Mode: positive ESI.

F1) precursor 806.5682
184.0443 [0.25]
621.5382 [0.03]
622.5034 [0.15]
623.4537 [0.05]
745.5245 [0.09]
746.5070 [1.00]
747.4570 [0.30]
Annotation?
Tentative composition C46H81NO8P+. This scan alone may not settle the call. Elutes at 1114 s.

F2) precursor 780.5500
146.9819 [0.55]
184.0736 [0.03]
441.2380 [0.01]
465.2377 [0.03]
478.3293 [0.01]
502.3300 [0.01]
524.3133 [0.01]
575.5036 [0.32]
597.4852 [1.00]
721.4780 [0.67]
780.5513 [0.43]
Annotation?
Ion C42H80NNaO8P+, likely [M+Na]+ of C42H80NO8P; structure open. Likely class: Glycerophospholipids. Confidence 0.83. Elutes at 1132 s.
Peak formulas, by exact mass: m/z 146.9819 C2H5NaO4P+ | m/z 575.5036 C37H67O4+ | m/z 721.4780 C39H71NaO8P+ | m/z 780.5513 C42H80NNaO8P+ (precursor)

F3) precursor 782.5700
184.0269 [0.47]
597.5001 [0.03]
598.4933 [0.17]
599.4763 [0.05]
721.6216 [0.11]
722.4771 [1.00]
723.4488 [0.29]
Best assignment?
Ion formula C44H81NO8P+; adduct and structure open. This scan alone may not settle the call. Some main peaks are unassigned, so the spectrum may be mixed. Elutes at 1141 s.

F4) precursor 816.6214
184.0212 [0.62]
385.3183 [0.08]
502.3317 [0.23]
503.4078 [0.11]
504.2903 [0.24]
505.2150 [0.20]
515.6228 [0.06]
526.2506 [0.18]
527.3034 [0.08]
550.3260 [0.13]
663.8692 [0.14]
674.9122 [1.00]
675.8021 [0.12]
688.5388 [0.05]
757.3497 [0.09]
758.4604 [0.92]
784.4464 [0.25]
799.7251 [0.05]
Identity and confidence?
Tentative composition C44H87N3O8P+. Another ion of the same compound would help confirm this. Some main peaks are unassigned, so the spectrum may be mixed. Elutes at 1147 s.

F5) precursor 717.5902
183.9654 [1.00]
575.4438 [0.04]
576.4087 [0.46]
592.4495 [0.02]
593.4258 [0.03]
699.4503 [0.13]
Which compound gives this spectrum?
Tentative composition C40H82N2O6P+. This scan alone may not settle the call. Elutes at 1156 s.

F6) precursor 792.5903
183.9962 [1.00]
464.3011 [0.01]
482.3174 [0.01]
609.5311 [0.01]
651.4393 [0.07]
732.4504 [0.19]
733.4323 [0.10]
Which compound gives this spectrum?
Tentative composition C46H83NO7P+. This scan alone may not settle the call. Elutes at 1162 s.

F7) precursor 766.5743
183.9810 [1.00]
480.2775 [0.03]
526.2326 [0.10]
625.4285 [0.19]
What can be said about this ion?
Tentative composition C44H81NO7P+. Elutes at 1172 s.

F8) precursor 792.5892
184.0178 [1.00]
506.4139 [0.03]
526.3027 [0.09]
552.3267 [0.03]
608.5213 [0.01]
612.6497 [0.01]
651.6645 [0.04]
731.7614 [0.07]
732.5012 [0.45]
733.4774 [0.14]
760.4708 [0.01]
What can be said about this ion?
Tentative composition C46H83NO7P+. This scan alone may not settle the call. Some main peaks are unassigned, so the spectrum may be mixed. Elutes at 1191 s.

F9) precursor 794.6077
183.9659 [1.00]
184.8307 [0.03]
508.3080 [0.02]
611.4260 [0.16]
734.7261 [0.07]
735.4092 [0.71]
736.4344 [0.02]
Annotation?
Tentative composition C46H85NO7P+. This scan alone may not settle the call. Elutes at 1195 s.

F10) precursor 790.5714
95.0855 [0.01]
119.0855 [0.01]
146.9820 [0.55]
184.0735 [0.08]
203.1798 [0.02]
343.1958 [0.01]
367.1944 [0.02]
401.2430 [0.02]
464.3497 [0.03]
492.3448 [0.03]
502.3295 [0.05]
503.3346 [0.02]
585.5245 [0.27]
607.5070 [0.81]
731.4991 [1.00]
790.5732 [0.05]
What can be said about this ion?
Ion C44H82NNaO7P+, likely [M+Na]+ of C44H82NO7P; structure open. Likely class: Glycerophospholipids. Confidence 0.75. Elutes at 1198 s.
Peak formulas, by exact mass: m/z 146.9820 C2H5NaO4P+ | m/z 502.3295 C26H49NO6P+ | m/z 585.5245 C39H69O3+ | m/z 731.4991 C41H73NaO7P+ | m/z 790.5732 C44H82NNaO7P+ (precursor)

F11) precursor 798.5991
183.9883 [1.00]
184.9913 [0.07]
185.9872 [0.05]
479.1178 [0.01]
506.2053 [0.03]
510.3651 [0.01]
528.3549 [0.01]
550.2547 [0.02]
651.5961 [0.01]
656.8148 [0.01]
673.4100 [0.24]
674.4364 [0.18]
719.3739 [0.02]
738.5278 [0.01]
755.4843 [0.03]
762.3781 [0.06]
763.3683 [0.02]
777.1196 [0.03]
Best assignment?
Ion formula C45H85NO8P+; adduct and structure open. This scan alone may not settle the call. Elutes at 1205 s.

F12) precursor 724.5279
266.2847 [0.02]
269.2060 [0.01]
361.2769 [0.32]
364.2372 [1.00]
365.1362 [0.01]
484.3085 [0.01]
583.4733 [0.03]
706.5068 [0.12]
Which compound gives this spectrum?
Tentative composition C41H75NO7P+. Likely class: Glycerophospholipids. Confidence 0.83. Elutes at 1209 s.
Peak formulas, by exact mass: m/z 361.2769 C26H35N+•

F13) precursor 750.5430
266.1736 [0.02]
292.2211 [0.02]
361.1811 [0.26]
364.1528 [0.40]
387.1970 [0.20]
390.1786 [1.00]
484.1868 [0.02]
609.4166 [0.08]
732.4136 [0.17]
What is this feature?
Ion formula C43H77NO7P+; adduct and structure open. This scan alone may not settle the call. Elutes at 1210 s.

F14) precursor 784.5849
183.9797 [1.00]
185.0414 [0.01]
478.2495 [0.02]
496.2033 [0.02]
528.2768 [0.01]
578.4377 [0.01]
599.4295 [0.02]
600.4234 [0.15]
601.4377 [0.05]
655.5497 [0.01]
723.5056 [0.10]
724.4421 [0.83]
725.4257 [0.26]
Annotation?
Likely the lipid PC 36:3 (C44H82NO8P, [M+H]+). Some main peaks are unassigned, so the spectrum may be mixed. Elutes at 1214 s.

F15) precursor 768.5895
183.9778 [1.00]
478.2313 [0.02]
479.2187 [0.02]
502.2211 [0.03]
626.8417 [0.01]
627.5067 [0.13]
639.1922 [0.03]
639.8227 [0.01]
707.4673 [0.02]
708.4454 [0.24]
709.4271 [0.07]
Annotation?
Tentative composition C44H83NO7P+. Elutes at 1216 s.

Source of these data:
Sample origin: Homo sapiens
Mass spectrometer: LTQ Velos ETD
Material: blood plasma
Method: LC-MS/MS lipidomics, positive mode
Clinical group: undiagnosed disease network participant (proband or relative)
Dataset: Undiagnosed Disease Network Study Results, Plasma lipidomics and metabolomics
